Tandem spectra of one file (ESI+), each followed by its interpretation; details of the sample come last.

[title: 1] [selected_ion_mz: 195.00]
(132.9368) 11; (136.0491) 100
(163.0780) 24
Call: Likely inorganic or metal-containing ion. This scan alone may not settle the call. Estimated probability 0.78. It comes off at 0.8 min.

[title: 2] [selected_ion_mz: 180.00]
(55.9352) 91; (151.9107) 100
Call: Likely inorganic or metal-containing ion. This scan alone may not settle the call. Estimated probability 0.78. It comes off at 0.8 min.

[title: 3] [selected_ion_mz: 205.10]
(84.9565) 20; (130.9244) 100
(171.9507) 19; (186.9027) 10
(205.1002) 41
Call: Likely inorganic or metal-containing ion. This scan alone may not settle the call. Estimated probability 0.78. The spectrum may be mixed. It comes off at 0.8 min.

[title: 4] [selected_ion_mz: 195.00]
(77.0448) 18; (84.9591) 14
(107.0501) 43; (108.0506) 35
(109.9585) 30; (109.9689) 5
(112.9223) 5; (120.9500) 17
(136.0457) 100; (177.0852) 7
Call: Likely inorganic or metal-containing ion. This scan alone may not settle the call. Estimated probability 0.78. It comes off at 0.9 min.

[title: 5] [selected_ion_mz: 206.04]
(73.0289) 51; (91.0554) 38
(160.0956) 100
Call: Likely inorganic or metal-containing ion. This scan alone may not settle the call. Estimated probability 0.78. It comes off at 0.8 min.

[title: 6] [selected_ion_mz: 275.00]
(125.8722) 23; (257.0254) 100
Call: Likely inorganic or metal-containing ion. This scan alone may not settle the call. Estimated probability 0.78. It comes off at 0.8 min.

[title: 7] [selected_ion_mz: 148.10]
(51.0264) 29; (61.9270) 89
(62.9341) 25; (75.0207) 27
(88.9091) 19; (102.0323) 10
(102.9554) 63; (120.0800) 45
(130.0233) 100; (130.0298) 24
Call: Likely inorganic or metal-containing ion. This scan alone may not settle the call. Estimated probability 0.78. It comes off at 0.8 min.

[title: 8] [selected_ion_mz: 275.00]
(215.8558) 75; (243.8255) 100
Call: Likely inorganic or metal-containing ion. This scan alone may not settle the call. Estimated probability 0.78. It comes off at 0.8 min.

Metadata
Mass spectrometer: ABI Sciex 5600 TripleTOF
Preparation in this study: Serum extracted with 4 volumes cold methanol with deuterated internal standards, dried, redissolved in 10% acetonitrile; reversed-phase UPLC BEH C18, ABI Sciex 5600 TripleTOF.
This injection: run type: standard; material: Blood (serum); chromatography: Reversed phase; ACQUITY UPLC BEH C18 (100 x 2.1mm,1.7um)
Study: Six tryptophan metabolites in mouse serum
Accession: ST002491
